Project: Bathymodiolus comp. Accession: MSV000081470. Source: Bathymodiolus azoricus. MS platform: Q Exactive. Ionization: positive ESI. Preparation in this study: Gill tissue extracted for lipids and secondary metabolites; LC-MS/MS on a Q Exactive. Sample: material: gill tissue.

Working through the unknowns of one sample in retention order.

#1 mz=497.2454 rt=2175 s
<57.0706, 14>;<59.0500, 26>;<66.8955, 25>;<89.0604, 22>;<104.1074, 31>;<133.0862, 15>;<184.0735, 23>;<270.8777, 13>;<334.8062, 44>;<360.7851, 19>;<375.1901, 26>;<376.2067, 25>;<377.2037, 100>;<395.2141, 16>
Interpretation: Low-mass fragments fit 133.0862 C6H13O3+, 104.1074 C5H14NO+, 89.0604 C4H9O2+. Possible markers: 104.1074 (choline), 89.0604 (polyethylene glycol unit). No formula scored well. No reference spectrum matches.

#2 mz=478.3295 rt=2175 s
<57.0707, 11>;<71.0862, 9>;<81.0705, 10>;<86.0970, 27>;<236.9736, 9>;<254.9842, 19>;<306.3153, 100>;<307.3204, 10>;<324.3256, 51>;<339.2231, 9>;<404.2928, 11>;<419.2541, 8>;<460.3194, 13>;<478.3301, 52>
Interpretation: Neutral losses: H2O to 460.3194. A weak lead: LPE O-19:2, C24H48NO6P, [M+H]+.

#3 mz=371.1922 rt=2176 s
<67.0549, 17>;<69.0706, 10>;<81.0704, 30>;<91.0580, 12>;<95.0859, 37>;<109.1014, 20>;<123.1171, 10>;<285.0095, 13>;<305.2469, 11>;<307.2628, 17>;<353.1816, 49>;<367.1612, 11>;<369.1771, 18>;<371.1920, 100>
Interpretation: Neutral losses: H2O to 353.1816. Best ion formula, uncertain: C15H31O10+. Possibly formed in the source.

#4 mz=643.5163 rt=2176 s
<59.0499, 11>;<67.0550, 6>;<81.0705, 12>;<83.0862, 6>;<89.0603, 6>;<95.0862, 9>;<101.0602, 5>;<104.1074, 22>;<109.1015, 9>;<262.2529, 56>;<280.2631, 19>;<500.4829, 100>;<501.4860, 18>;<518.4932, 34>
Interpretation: Assigned ions: 518.4932 C34H64NO2+, 500.4829 C34H62NO+, 262.2529 C18H32N+, 104.1074 C5H14NO+, 81.0705 C6H9+, 59.0499 C3H7O+. [M+H]+ of C36H71N2O5P; a weak lead is CCCCCCCCCC=CCCC=CC(O)C(COP(=O)(O)CCN)NC(=O)CCCCCCCCCCCCCCC or something close to it. Likely class: Sphingolipids.
Candidates for C36H71N2O5P [M+H]+, with the chance of each: 0.37 CCCCCCCCCC=CCCC=CC(O)C(COP(=O)(O)CCN)NC(=O)CCCCCCCCCCCCCCC; 0.63 not listed

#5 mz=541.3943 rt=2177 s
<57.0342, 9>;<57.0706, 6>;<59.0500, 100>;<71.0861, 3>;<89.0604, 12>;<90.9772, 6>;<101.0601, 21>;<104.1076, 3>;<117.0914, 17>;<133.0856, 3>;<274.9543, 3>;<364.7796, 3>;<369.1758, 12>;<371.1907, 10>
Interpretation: Main product ions: 117.0914 C6H13O2+, 101.0601 C5H9O2+, 89.0604 C4H9O2+, 59.0500 C3H7O+, 57.0706 C4H9+, 57.0342 C3H5O+. Tentatively PPG (9), CC(O)COC(C)COC(C)COC(C)COC(C)COC(C)COC(C)COC(C)COC(C)CO (C27H56O10, [M+H]+). Likely class: Organooxygen compounds.
Candidates for C27H56O10 [M+H]+, with the chance of each: 0.61 PPG (9), CC(O)COC(C)COC(C)COC(C)COC(C)COC(C)COC(C)COC(C)COC(C)CO; 0.39 not listed

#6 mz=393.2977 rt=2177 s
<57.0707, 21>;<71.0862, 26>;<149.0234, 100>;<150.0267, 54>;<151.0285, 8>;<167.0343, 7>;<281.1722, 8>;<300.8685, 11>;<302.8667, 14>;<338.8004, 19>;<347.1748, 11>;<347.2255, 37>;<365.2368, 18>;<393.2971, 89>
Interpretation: Best ion formula, uncertain: C22H42NaO4+. A better scan would help confirm this.

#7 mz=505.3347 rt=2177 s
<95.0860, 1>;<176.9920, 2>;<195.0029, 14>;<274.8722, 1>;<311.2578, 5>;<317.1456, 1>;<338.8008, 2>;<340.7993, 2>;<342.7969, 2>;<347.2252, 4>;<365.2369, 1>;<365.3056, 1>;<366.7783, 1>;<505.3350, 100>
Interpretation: Composition C24H50NaO9+; not identified further. Another ion of the same compound would help confirm this.

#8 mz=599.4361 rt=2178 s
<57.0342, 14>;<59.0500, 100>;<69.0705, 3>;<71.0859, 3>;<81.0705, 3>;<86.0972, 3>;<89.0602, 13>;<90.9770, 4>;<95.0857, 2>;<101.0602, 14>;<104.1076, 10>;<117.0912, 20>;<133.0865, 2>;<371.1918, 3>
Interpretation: Fragments: 117.0912 C6H13O2+, 59.0500 C3H7O+. [M+H]+ of C30H62O11; a weak lead is CC(O)COC(C)COC(C)COC(C)COC(C)COCC(C)OCC(C)OCC(C)OCC(C)OCC(C)O or something close to it. Likely class: Organooxygen compounds.
Candidates for C30H62O11 [M+H]+, with the chance of each: 0.30 PPG (10), CC(O)COC(C)COC(C)COC(C)COC(C)COC(C)COC(C)COC(C)COC(C)COC(C)CO; 0.13 CC(O)COC(C)COC(C)COC(C)COC(C)COCC(C)OCC(C)OCC(C)OCC(C)OCC(C)O; 0.57 not listed

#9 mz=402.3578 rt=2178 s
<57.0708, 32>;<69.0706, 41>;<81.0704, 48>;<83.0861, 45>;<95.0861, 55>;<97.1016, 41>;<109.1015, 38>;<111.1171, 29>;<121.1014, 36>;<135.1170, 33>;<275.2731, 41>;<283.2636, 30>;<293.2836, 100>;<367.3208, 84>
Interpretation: Neutral losses: H2O + NH3 to 367.3208. Composition C23H48NO4+; not identified further. Likely class: Glycerolipids.

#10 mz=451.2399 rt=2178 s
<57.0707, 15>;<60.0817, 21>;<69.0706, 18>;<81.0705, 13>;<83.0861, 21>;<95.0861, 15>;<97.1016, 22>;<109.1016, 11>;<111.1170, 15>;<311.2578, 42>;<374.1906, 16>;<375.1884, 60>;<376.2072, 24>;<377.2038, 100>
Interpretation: Low-mass fragments fit 97.1016 C7H13+, 83.0861 C6H11+, 69.0706 C5H9+. Candidate ion formulas, none certain: C18H35N4O9+ (score 0.09, explains 70%). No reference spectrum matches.

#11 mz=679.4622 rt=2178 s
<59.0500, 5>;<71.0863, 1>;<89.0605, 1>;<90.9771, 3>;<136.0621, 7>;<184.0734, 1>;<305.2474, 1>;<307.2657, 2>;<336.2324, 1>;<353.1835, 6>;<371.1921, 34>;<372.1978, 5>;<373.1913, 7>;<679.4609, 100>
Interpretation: Tentatively PPG (11), CC(O)COC(C)COC(C)COC(C)COC(C)COC(C)COC(C)COC(C)COC(C)COC(C)COC(C)CO (C33H68O12, [M+Na]+). Another ion of the same compound would help confirm this.

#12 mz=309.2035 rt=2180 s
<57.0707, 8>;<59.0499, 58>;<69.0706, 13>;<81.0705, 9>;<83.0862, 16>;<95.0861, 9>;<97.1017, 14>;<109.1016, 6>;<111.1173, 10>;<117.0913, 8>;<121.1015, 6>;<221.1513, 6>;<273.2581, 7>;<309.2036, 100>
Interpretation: Best ion formula, uncertain: C16H30NaO4+.
Candidates for C16H30O4 [M+Na]+, with the chance of each: 0.20 3-butanoyloxydodecanoic acid, CCCCCCCCCC(CC(=O)O)OC(=O)CCC; 0.80 not listed

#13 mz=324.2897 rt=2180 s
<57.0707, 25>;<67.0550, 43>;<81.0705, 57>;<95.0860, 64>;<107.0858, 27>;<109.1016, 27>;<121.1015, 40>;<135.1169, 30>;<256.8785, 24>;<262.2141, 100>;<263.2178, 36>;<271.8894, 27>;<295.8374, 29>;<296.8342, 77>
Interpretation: Main product ions: 121.1015 C9H13+, 95.0860 C7H11+, 81.0705 C6H9+, 67.0550 C5H7+. Best ion formula, uncertain: C20H38NO2+.

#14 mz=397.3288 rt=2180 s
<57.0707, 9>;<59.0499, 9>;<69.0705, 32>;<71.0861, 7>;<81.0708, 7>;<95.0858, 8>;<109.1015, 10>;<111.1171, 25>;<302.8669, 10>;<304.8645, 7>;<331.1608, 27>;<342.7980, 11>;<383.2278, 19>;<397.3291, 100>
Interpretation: Assigned ions: 111.1171 C8H15+, 109.1015 C8H13+, 95.0858 C7H11+, 69.0705 C5H9+, 59.0499 C3H7O+, 57.0707 C4H9+. Best ion formula, uncertain: C22H46NaO4+.

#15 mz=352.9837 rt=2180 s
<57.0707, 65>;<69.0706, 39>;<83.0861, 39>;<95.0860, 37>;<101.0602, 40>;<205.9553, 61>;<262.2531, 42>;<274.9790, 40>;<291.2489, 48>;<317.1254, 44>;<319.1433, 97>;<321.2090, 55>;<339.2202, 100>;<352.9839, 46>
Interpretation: Low-mass fragments fit 101.0602 C5H9O2+, 83.0861 C6H11+, 69.0706 C5H9+. No formula scored well. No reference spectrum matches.

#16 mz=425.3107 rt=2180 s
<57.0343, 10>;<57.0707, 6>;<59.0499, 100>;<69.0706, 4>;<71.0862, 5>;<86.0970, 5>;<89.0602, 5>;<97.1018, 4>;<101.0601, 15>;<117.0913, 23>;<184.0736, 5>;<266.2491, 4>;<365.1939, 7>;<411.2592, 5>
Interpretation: Assigned ions: 117.0913 C6H13O2+, 101.0601 C5H9O2+, 59.0499 C3H7O+, 57.0343 C3H5O+. Tentatively PPG (7), CC(O)COC(C)COC(C)COC(C)COC(C)COC(C)COC(C)CO (C21H44O8, [M+H]+). Likely class: Organooxygen compounds.
Candidates for C21H44O8 [M+H]+, with the chance of each: 0.70 PPG (7), CC(O)COC(C)COC(C)COC(C)COC(C)COC(C)COC(C)CO; 0.30 not listed

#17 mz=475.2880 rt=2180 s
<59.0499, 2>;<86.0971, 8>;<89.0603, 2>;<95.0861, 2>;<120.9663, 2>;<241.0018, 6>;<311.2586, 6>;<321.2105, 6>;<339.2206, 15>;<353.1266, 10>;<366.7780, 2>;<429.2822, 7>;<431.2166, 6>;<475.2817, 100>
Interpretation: Low-mass fragments fit 95.0861 C7H11+, 89.0603 C4H9O2+, 86.0971 C5H12N+. Possible markers: 89.0603 (polyethylene glycol unit). No formula scored well. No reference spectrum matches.

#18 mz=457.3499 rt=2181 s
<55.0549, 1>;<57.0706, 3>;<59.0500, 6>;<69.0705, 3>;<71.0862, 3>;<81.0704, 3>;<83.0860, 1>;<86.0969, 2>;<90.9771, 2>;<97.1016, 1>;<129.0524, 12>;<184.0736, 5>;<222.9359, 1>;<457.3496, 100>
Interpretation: Low-mass fragments fit 81.0704 C6H9+, 71.0862 C5H11+, 69.0705 C5H9+. No formula scored well. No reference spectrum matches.

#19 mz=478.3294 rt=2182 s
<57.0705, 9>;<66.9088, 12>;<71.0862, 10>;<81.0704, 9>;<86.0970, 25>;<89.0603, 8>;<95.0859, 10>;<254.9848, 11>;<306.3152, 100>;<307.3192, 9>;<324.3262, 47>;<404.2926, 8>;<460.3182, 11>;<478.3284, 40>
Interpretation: Fragment formulas: 324.3262 C21H42NO+, 95.0859 C7H11+, 86.0970 C5H12N+, 71.0862 C5H11+. Best ion formula, uncertain: C24H49NO6P+.

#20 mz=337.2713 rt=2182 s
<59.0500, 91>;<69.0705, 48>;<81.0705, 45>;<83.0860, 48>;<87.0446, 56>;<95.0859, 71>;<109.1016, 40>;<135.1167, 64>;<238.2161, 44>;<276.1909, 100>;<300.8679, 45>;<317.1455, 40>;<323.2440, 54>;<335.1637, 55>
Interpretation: Low-mass fragments fit 135.1167 C10H15+, 95.0859 C7H11+, 87.0446 C4H7O2+. No formula scored well. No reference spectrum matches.

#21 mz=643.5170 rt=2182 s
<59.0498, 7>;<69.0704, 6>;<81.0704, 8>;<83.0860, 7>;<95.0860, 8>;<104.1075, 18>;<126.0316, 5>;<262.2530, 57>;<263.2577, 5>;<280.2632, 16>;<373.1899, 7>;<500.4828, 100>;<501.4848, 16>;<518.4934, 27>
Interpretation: [M+H]+ of C36H71N2O5P; a weak lead is CCCCCCCCCC=CCCC=CC(O)C(COP(=O)(O)CCN)NC(=O)CCCCCCCCCCCCCCC or something close to it. Likely class: Sphingolipids.
Candidates for C36H71N2O5P [M+H]+, with the chance of each: 0.38 CCCCCCCCCC=CCCC=CC(O)C(COP(=O)(O)CCN)NC(=O)CCCCCCCCCCCCCCC; 0.62 not listed

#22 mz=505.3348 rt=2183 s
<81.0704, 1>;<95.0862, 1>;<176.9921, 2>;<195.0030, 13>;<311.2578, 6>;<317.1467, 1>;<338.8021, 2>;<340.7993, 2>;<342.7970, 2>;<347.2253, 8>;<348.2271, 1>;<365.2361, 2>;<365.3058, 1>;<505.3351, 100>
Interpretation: Best ion formula, uncertain: C24H50NaO9+. Another ion of the same compound would help confirm this.

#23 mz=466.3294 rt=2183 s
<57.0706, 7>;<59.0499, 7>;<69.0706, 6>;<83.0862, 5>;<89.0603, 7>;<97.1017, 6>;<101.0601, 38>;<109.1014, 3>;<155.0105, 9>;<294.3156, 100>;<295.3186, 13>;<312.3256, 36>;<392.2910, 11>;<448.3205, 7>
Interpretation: Likely formula C23H48NO6P ([M+H]+, ion C23H49NO6P+). Likely class: Glycerophospholipids.

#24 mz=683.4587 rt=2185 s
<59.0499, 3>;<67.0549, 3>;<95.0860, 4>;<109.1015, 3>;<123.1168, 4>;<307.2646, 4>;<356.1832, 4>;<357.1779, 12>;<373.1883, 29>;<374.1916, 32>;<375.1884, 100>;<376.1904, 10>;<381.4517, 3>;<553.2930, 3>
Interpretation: Candidate ion formulas, none certain: C35H63N4O9+ (score 0.15, explains 91%). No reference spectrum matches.

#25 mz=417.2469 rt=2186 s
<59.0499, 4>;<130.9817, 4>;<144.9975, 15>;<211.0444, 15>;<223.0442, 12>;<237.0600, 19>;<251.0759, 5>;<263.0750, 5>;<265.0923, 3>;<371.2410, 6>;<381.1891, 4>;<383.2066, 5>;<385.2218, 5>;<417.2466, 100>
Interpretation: Neutral losses: CH4O to 385.2218. Low-mass fragments fit 59.0499 C3H7O+. No formula scored well. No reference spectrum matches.

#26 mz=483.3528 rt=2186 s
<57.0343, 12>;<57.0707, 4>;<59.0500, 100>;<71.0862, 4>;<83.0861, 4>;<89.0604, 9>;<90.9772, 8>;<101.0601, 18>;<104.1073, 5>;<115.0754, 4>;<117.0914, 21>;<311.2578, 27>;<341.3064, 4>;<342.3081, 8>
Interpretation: Likely PPG (8), CC(O)COC(C)COC(C)COC(C)COC(C)COC(C)COC(C)COC(C)CO or a close isomer (C24H50O9, [M+H]+). Likely class: Organooxygen compounds.
Candidates for C24H50O9 [M+H]+, with the chance of each: 0.23 PPG (8), CC(O)COC(C)COC(C)COC(C)COC(C)COC(C)COC(C)COC(C)CO; 0.13 CC(O)COC(C)COC(C)COC(C)COCC(C)OCC(C)OCC(C)OCC(C)O; 0.64 not listed

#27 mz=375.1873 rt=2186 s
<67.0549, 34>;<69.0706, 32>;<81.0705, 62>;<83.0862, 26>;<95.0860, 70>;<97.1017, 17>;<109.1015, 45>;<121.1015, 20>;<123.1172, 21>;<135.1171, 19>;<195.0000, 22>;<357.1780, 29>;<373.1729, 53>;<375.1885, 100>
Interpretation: Neutral losses: H2O to 357.1780. Candidate ion formulas, none certain: C15H27N4O7+ (score 0.68, explains 85%); C21H25F2N2O2+ (score 0.12, explains 85%). Top candidate: [M+H]+ of C15H26N4O7. Under C15H27N4O7+: peaks explained: 109.1015 C8H13+, 95.0860 C7H11+, 81.0705 C6H9+, 67.0549 C5H7+. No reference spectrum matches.

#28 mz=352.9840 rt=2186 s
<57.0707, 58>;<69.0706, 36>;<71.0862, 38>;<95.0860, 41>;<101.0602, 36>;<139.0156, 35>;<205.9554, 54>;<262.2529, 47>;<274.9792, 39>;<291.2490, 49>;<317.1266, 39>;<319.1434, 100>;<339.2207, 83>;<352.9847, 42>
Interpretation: Low-mass fragments fit 95.0860 C7H11+, 71.0862 C5H11+, 69.0706 C5H9+. No formula scored well. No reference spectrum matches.

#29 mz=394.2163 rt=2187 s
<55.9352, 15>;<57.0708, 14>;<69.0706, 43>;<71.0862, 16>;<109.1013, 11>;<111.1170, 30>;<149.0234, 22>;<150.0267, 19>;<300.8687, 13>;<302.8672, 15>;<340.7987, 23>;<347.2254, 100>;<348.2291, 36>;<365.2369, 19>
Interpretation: Low-mass fragments fit 111.1170 C8H15+, 71.0862 C5H11+, 69.0706 C5H9+. No formula scored well. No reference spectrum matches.
